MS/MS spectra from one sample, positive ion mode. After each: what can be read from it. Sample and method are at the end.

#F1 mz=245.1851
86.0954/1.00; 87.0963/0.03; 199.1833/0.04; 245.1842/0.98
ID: [M+H]+ of C12H24N2O3; a weak lead is Leucylleucine, CC(C)CC(N)C(=O)NC(CC(C)C)C(=O)O or something close to it. Class: Carboxylic acids and derivatives. This scan alone may not settle the call. Retention 226 s.
Possible structures for C12H24N2O3 [M+H]+ (probability): Leucylleucine, CC(C)CC(N)C(=O)NC(CC(C)C)C(=O)O: 0.08 | H-Leu-Ile-OH, CCC(C)C(NC(=O)C(N)CC(C)C)C(=O)O: 0.03 | something else: 0.89

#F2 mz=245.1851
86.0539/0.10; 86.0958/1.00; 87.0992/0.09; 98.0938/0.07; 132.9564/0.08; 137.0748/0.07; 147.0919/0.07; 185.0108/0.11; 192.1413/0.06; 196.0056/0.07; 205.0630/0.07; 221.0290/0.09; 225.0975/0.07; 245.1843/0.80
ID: Fragment formulas: 147.0919 C9H11N2+, 86.0958 C5H12N+. [M+H]+ of C12H24N2O3; a weak lead is Leucylleucine, CC(C)CC(N)C(=O)NC(CC(C)C)C(=O)O or something close to it. Class: Carboxylic acids and derivatives. Retention 228 s.
Possible structures for C12H24N2O3 [M+H]+ (probability): Leucylleucine, CC(C)CC(N)C(=O)NC(CC(C)C)C(=O)O: 0.11 | H-Leu-Ile-OH, CCC(C)C(NC(=O)C(N)CC(C)C)C(=O)O: 0.04 | something else: 0.85

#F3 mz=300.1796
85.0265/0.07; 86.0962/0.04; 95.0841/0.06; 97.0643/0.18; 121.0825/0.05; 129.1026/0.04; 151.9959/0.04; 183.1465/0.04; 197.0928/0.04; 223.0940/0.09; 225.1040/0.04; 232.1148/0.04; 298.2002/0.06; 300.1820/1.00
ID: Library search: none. Formula candidates: C15H26NO5+ (score 0.38, explains 50%). Precursor loses C5H8 to 232.1148. Small ions: 129.1026 C6H13N2O+, 86.0962 C5H12N+. Often a marker: 86.0962 (leucine or isoleucine immonium); isomers are possible. Retention 228 s.

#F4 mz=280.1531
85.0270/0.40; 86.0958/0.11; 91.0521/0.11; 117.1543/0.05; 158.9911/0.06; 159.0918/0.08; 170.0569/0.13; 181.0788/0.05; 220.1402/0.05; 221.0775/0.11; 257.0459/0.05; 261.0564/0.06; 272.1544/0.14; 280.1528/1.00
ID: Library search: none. Formula: undetermined. Precursor loses C3H9N to 221.0775. Small ions: 86.0958 C5H12N+. Often a marker: 86.0958 (leucine or isoleucine immonium); isomers are possible. Retention 228 s.

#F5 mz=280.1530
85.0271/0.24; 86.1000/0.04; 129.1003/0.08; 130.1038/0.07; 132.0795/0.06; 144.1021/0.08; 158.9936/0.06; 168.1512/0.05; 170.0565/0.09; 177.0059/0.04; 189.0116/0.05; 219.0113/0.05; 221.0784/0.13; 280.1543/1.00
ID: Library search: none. Formula candidates: C15H22NO4+ (score 0.27, explains 34%). Precursor loses C3H9N to 221.0784. Small ions: 144.1021 C7H14NO2+. Retention 229 s.

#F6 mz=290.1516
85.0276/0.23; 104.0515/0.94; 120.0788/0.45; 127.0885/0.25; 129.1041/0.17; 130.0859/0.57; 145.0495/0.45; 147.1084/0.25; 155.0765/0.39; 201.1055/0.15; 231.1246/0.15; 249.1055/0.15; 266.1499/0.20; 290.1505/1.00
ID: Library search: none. Formula candidates: C12H24N3O3S+ (score 0.16, explains 63%). Retention 229 s.

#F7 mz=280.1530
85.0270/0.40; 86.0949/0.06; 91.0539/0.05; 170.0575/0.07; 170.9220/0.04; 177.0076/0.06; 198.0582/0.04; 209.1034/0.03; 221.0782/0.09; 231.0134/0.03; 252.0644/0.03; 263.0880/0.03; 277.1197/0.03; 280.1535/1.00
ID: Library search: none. Formula candidates: C15H22NO4+ (score 0.40, explains 45%). Precursor loses C3H9N to 221.0782. Small ions: 91.0539 C7H7+, 86.0949 C5H12N+. Retention 230 s.

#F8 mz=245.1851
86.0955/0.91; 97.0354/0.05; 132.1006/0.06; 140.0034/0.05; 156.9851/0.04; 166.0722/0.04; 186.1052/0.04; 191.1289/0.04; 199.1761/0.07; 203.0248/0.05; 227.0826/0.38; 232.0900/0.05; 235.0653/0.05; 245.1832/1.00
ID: Fragment formulas: 132.1006 C6H14NO2+, 86.0955 C5H12N+. Ion C12H25N2O3+, likely [M+H]+ of C12H24N2O3; structure open. Class: Carboxylic acids and derivatives. Retention 233 s.

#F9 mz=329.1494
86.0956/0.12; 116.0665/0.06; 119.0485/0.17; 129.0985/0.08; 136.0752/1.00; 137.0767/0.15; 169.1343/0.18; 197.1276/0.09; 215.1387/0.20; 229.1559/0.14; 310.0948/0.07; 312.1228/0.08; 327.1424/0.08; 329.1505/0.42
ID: Fragments: 229.1559 C16H21O+, 136.0752 C8H10NO+, 119.0485 C8H7O+. Ion C18H21N2O4+, likely [M+H]+ of C18H20N2O4; structure open. Class: Carboxylic acids and derivatives. Retention 233 s.
Possible structures for C18H20N2O4 [M+H]+ (probability): Tyr-Phe, NC(Cc1ccc(O)cc1)C(=O)NC(Cc1ccccc1)C(=O)O: 0.10 | something else: 0.90

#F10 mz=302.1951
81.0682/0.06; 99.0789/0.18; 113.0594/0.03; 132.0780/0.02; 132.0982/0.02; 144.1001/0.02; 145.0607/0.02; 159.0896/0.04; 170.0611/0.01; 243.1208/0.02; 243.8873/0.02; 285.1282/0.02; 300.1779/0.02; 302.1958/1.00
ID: Main product ions: 243.1208 C12H19O5+, 144.1001 C7H14NO2+, 113.0594 C6H9O2+, 99.0789 C6H11O+, 81.0682 C6H9+. Ion formula probably C15H28NO5+. Retention 236 s.

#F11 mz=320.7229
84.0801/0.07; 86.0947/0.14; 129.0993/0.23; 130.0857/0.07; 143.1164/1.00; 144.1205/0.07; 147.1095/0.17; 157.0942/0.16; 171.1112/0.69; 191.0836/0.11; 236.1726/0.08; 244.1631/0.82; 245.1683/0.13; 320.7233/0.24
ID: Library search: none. Formula: undetermined. Small ions: 86.0947 C5H12N+, 84.0801 C5H10N+. Retention 239 s.

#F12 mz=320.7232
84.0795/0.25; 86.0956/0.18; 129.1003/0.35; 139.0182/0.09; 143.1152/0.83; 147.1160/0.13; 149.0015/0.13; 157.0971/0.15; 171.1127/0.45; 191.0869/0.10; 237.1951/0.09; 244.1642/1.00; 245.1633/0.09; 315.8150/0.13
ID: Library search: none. Formula: undetermined. Small ions: 86.0956 C5H12N+, 84.0795 C5H10N+. Often a marker: 86.0956 (leucine or isoleucine immonium), 84.0795 (lysine or pipecolate immonium); isomers are possible. Retention 240 s.

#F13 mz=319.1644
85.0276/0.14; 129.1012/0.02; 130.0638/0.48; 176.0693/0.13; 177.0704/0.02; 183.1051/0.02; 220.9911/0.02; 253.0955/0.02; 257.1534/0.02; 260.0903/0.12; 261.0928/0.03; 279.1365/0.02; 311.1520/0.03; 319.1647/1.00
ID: Fragments: 260.0903 C14H14NO4+, 176.0693 C10H10NO2+, 130.0638 C9H8N+, 85.0276 C4H5O2+. [M+H]+ of C17H22N2O4; best candidate, uncertain: C[N+](C)(C)CC(CC(=O)[O-])OC(=O)Cc1c[nH]c2ccccc12. Retention 242 s.
Possible structures for C17H22N2O4 [M+H]+ (probability): C[N+](C)(C)CC(CC(=O)[O-])OC(=O)Cc1c[nH]c2ccccc12: 0.59 | something else: 0.41

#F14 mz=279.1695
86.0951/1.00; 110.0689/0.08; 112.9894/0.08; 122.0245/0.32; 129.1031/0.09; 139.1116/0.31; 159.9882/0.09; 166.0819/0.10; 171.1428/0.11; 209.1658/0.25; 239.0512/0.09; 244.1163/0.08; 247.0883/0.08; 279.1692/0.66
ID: Assigned ions: 139.1116 C9H15O+, 86.0951 C5H12N+. Ion C15H23N2O3+, likely [M+H]+ of C15H22N2O3; structure open. Retention 242 s.
Possible structures for C15H22N2O3 [M+H]+ (probability): tolycaine, CCN(CC)CC(=O)Nc1c(C)cccc1C(=O)OC: 0.25 | H-Leu-Phe-OH, CC(C)CC(N)C(=O)NC(Cc1ccccc1)C(=O)O: 0.10 | H-Ile-Phe, CCC(C)C(N)C(=O)NC(Cc1ccccc1)C(=O)O: 0.05 | something else: 0.60

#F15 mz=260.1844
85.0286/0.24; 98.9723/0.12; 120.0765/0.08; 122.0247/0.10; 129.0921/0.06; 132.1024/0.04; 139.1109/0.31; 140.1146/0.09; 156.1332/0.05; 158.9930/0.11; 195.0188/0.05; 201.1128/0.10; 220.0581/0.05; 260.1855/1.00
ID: Fragment formulas: 139.1109 C9H15O+, 85.0286 C4H5O2+. Ion formula probably C13H26NO4+. Retention 243 s.

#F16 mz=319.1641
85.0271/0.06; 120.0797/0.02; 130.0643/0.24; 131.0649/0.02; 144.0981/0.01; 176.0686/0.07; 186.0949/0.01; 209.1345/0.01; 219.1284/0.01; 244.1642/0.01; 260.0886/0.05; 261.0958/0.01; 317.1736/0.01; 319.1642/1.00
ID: Peaks explained: 260.0886 C14H14NO4+, 176.0686 C10H10NO2+, 130.0643 C9H8N+, 120.0797 C8H10N+, 85.0271 C4H5O2+. [M+H]+ of C17H22N2O4; best candidate, uncertain: C[N+](C)(C)CC(CC(=O)[O-])OC(=O)Cc1c[nH]c2ccccc12. Class: Indoles and derivatives. Retention 244 s.
Possible structures for C17H22N2O4 [M+H]+ (probability): C[N+](C)(C)CC(CC(=O)[O-])OC(=O)Cc1c[nH]c2ccccc12: 0.62 | something else: 0.38

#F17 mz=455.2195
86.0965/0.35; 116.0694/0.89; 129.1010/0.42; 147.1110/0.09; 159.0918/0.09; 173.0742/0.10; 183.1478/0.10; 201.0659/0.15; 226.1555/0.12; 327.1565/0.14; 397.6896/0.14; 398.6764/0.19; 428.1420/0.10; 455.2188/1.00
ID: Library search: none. Formula: undetermined. Small ions: 147.1110 C6H15N2O2+, 116.0694 C5H10NO2+, 86.0965 C5H12N+. Often a marker: 86.0965 (leucine or isoleucine immonium); isomers are possible. Retention 246 s.

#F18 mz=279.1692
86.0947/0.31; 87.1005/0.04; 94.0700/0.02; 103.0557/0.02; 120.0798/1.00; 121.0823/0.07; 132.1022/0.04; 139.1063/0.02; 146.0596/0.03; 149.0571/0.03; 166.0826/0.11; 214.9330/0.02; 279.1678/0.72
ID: Fragments: 132.1022 C6H14NO2+, 120.0798 C8H10N+, 86.0947 C5H12N+. [M+H]+ of C15H22N2O3; a weak lead is H-Phe-Leu-OH, CC(C)CC(NC(=O)C(N)Cc1ccccc1)C(=O)O or something close to it. Class: Carboxylic acids and derivatives. Retention 248 s.

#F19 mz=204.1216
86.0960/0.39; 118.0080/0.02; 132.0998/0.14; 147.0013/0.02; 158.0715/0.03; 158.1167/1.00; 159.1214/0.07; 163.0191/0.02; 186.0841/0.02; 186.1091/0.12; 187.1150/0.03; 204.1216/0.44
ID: Ion formula C9H18NO4+; adduct and structure open. Class: Carboxylic acids and derivatives. This scan alone may not settle the call. Retention 249 s.

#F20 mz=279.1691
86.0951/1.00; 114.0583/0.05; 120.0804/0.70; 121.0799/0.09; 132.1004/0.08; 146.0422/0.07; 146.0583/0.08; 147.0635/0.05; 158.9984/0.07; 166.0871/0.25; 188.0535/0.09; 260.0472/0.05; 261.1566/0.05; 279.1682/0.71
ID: Ion C15H23N2O3+, likely [M+H]+ of C15H22N2O3; structure open. Class: Carboxylic acids and derivatives. This scan alone may not settle the call. Retention 250 s.
Possible structures for C15H22N2O3 [M+H]+ (probability): H-Leu-Phe-OH, CC(C)CC(N)C(=O)NC(Cc1ccccc1)C(=O)O: 0.11 | something else: 0.89

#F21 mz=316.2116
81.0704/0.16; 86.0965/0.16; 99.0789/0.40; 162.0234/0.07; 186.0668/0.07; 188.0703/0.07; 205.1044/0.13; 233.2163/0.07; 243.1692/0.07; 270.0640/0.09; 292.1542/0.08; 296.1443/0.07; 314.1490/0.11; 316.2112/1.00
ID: Assigned ions: 99.0789 C6H11O+, 86.0965 C5H12N+. Ion formula probably C16H30NO5+. Retention 256 s.

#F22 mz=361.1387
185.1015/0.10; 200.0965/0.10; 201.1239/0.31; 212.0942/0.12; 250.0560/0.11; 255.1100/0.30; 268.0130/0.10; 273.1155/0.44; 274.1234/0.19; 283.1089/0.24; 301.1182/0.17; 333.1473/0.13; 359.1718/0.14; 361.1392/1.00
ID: Ion formula probably C18H21N2O6+. This scan alone may not settle the call. Retention 257 s.

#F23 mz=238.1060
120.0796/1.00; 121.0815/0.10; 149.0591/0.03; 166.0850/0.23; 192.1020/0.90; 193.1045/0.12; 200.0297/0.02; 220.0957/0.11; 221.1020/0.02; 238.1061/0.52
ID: Main product ions: 192.1020 C11H14NO2+, 166.0850 C9H12NO2+, 120.0796 C8H10N+. Ion C12H16NO4+, likely [M+H]+ of C12H15NO4; structure open. Class: Carboxylic acids and derivatives. Retention 260 s.
Possible structures for C12H15NO4 [M+H]+ (probability): N-lactoyl-phenylalanine, CC(O)C(=O)NC(Cc1ccccc1)C(=O)O: 0.30 | 3-hydroxypropionyl phenylalanine, O=C(CCO)NC(Cc1ccccc1)C(=O)O: 0.07 | something else: 0.63

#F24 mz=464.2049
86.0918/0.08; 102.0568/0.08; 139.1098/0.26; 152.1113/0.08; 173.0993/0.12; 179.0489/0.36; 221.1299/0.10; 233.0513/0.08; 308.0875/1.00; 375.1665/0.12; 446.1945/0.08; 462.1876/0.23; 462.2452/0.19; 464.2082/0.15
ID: [M+H]+ of C19H33N3O8S; a weak lead is 4-hydroxynonenal glutathione, CCCCCC(O)C(CC=O)SCC(NC(=O)CCC(N)C(=O)O)C(=O)NCC(=O)O or something close to it. This scan alone may not settle the call. Retention 261 s.
Possible structures for C19H33N3O8S [M+H]+ (probability): 4-hydroxynonenal glutathione, CCCCCC(O)C(CC=O)SCC(NC(=O)CCC(N)C(=O)O)C(=O)NCC(=O)O: 0.24 | GSHNA, CCCCCC1OC(O)CC1SCC(NC(=O)CCC(N)C(=O)O)C(=O)NCC(=O)O: 0.18 | something else: 0.58

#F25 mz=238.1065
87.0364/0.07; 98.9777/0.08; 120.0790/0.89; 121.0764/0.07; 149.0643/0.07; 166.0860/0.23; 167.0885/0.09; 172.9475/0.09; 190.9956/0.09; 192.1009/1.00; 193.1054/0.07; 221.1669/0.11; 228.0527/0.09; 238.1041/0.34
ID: [M+H]+ of C12H15NO4; best candidate, uncertain: N-lactoyl-phenylalanine, CC(O)C(=O)NC(Cc1ccccc1)C(=O)O. Class: Carboxylic acids and derivatives. This scan alone may not settle the call. Retention 263 s.
Possible structures for C12H15NO4 [M+H]+ (probability): N-lactoyl-phenylalanine, CC(O)C(=O)NC(Cc1ccccc1)C(=O)O: 0.57 | 3-hydroxypropionyl phenylalanine, O=C(CCO)NC(Cc1ccccc1)C(=O)O: 0.06 | something else: 0.37

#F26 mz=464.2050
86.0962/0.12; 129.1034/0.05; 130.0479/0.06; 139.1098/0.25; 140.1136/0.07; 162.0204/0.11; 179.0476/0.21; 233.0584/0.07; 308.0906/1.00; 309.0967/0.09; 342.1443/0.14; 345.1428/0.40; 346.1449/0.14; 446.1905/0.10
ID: Peaks explained: 308.0906 C10H18N3O6S+, 139.1098 C9H15O+. Likely 4-hydroxynonenal glutathione, CCCCCC(O)C(CC=O)SCC(NC(=O)CCC(N)C(=O)O)C(=O)NCC(=O)O or a close isomer (C19H33N3O8S, [M+H]+). Class: Carboxylic acids and derivatives. Retention 264 s.
Possible structures for C19H33N3O8S [M+H]+ (probability): GSHNA, CCCCCC1OC(O)CC1SCC(NC(=O)CCC(N)C(=O)O)C(=O)NCC(=O)O: 0.30 | 4-hydroxynonenal glutathione, CCCCCC(O)C(CC=O)SCC(NC(=O)CCC(N)C(=O)O)C(=O)NCC(=O)O: 0.24 | something else: 0.46

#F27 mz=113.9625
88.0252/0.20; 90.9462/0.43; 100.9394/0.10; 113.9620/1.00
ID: Reads as inorganic or metal-containing ion. This scan alone may not settle the call. Retention 265 s.

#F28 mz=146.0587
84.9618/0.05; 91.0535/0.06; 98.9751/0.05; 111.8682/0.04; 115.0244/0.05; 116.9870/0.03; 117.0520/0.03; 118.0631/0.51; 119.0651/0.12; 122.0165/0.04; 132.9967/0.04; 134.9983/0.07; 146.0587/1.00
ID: Ion formula C9H8NO+; adduct and structure open. This scan alone may not settle the call. Retention 266 s.

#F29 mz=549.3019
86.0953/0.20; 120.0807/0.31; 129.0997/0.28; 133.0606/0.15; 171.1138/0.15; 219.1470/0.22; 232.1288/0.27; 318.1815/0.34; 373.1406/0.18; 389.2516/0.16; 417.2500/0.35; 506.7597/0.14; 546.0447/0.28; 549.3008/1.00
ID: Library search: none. Formula: undetermined. Small ions: 120.0807 C8H10N+, 86.0953 C5H12N+. Often a marker: 120.0807 (phenylalanine immonium), 86.0953 (leucine or isoleucine immonium); isomers are possible. Retention 266 s.

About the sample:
Source: Mus musculus
MS platform: maXis
Health: autism spectrum disorder model
Study: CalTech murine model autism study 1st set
